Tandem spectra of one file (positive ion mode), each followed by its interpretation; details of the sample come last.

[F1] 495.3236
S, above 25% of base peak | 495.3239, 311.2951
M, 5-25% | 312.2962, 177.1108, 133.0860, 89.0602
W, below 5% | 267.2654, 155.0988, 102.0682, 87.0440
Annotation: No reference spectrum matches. No formula scored well. Low-mass fragments fit 133.0860 C6H13O3+, 89.0602 C4H9O2+. Commonly read as 133.0860 (polyethylene glycol unit), though other structures fit. tR 7.9 min.

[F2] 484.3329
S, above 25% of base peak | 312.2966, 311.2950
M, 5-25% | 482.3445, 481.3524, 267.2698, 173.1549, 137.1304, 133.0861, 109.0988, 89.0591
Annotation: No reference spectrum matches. No formula scored well. Low-mass fragments fit 133.0861 C6H13O3+, 89.0591 C4H9O2+. tR 7.9 min.

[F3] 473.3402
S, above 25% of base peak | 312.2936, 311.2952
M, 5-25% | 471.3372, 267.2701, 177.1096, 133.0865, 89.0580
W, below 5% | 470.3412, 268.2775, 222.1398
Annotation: Ion formula probably C28H45N2O4+. A better scan would help confirm this. Estimated probability 0.62. tR 7.9 min.
Annotated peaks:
  311.2952: C20H39O2+ (C8H6N2O2 lost)

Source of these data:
Sample origin: Homo sapiens
MS platform: maXis
Study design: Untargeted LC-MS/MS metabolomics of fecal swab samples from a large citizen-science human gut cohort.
Clinical group: healthy
Material: feces
Extract: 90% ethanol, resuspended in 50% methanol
Data set: AmericanGut3K dataset
Accession: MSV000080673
